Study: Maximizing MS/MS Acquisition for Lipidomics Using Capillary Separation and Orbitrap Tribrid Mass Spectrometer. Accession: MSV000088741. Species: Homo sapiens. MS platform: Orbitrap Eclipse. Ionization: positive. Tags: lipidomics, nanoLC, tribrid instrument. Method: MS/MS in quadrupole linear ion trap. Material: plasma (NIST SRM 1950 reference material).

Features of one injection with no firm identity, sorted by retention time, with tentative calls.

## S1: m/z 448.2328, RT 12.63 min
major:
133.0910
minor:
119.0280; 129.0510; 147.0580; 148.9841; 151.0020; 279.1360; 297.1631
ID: Ion formula C24H34NO7+; adduct and structure open. This scan alone may not settle the call. Some main peaks are unassigned, so the spectrum may be mixed.

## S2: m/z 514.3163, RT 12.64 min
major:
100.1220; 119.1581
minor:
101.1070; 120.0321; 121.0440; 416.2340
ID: Ion formula probably C30H44NO6+. This scan alone may not settle the call. Some main peaks are unassigned, so the spectrum may be mixed.

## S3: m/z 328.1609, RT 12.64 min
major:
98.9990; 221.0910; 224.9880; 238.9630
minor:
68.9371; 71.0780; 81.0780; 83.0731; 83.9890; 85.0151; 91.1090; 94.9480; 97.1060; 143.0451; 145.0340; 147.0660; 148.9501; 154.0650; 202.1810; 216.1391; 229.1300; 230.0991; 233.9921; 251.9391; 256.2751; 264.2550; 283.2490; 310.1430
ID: No formula scored well. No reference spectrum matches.

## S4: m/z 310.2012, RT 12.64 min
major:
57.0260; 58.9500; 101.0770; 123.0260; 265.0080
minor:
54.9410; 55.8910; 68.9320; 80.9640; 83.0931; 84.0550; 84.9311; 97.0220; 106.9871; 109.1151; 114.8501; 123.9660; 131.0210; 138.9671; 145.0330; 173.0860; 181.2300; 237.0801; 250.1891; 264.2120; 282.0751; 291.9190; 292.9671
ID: Ion formula probably C17H28NO4+. Some main peaks are unassigned, so the spectrum may be mixed.

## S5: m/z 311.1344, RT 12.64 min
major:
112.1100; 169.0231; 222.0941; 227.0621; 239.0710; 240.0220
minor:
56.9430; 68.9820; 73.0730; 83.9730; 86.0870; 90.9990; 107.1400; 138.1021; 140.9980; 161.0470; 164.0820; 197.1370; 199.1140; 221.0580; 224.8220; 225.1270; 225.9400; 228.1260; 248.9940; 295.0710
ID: Reads as siloxane background ion. This scan alone may not settle the call.

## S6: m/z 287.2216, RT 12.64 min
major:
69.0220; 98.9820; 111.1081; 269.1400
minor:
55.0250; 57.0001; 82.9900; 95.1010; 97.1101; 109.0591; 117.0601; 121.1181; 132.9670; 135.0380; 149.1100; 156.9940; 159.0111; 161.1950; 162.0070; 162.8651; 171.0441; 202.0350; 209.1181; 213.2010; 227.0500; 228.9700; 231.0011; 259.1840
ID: Ion formula probably C16H31O4+. Some main peaks are unassigned, so the spectrum may be mixed.

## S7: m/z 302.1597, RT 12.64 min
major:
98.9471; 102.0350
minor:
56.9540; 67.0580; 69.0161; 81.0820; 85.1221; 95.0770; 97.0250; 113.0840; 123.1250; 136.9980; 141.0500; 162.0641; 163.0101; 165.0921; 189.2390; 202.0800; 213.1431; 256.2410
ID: Ion formula C14H24NO6+; adduct and structure open. This scan alone may not settle the call. Some main peaks are unassigned, so the spectrum may be mixed.

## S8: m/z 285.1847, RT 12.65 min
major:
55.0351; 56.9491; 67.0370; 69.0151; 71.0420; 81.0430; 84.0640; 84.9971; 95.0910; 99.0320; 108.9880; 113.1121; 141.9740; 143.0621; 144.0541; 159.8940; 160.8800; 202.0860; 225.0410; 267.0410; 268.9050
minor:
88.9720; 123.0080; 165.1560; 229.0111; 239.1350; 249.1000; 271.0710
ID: No formula scored well. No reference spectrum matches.

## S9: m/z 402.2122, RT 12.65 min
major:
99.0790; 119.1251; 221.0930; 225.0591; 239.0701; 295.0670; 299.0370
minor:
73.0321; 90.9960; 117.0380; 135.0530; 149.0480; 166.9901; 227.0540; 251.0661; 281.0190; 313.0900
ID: Reads as siloxane background ion. This scan alone may not settle the call.

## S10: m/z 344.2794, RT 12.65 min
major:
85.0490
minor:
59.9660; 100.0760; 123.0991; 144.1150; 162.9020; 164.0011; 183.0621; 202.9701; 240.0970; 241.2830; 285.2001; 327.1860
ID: Ion formula probably C19H38NO4+.

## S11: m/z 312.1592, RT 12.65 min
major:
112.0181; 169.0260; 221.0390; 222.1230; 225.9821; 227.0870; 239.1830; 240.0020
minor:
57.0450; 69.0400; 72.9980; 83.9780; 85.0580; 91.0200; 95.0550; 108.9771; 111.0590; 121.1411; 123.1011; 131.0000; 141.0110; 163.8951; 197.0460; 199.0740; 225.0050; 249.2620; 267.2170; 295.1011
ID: Ion formula probably C19H22NO3+.

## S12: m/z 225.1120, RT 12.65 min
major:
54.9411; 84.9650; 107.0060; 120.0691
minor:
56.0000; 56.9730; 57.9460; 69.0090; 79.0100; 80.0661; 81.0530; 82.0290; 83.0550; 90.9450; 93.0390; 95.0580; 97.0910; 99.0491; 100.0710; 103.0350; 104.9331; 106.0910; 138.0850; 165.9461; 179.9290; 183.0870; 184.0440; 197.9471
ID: Ion formula C12H17O4+; adduct and structure open. This scan alone may not settle the call. Some main peaks are unassigned, so the spectrum may be mixed.

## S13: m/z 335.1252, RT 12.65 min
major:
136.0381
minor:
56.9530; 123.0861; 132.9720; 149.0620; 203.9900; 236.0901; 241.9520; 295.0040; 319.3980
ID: Ion formula probably C17H15N6O2+.
Peaks: 136.0381 C7H6NO2+

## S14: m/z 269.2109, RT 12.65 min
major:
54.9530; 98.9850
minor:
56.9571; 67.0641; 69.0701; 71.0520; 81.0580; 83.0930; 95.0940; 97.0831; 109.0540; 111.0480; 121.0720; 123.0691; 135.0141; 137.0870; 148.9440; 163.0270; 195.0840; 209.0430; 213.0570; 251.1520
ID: Ion formula C16H29O3+; adduct and structure open. This scan alone may not settle the call. Some main peaks are unassigned, so the spectrum may be mixed.

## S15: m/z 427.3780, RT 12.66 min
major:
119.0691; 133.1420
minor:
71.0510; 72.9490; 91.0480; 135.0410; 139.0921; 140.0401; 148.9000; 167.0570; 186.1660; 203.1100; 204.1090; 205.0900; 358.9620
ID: Ion formula C26H51O4+; adduct and structure open. This scan alone may not settle the call. Some main peaks are unassigned, so the spectrum may be mixed.

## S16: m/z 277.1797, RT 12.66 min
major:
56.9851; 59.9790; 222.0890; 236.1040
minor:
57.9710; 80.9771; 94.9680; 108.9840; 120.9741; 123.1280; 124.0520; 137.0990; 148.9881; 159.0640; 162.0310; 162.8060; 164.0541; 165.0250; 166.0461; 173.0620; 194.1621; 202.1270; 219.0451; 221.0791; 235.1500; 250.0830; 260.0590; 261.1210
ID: No formula scored well. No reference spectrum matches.

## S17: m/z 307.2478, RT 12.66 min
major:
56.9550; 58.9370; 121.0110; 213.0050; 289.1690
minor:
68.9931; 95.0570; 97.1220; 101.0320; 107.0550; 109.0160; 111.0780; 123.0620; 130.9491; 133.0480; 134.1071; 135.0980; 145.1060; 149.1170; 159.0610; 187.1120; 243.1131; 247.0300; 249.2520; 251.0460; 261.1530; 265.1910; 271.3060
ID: No formula scored well. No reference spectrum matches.

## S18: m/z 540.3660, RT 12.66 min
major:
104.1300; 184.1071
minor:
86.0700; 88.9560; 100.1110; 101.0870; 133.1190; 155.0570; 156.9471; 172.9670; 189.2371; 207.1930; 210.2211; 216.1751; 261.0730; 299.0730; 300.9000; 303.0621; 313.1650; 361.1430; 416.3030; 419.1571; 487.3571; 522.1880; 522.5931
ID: Ion formula probably C26H55NO8P+. This scan alone may not settle the call. Some main peaks are unassigned, so the spectrum may be mixed.

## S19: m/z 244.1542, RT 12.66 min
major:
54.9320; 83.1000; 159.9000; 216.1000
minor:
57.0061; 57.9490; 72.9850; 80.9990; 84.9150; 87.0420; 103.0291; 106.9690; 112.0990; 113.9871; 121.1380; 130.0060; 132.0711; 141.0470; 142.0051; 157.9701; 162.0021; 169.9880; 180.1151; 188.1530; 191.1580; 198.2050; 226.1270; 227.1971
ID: Ion formula probably C12H22NO4+. Some main peaks are unassigned, so the spectrum may be mixed.
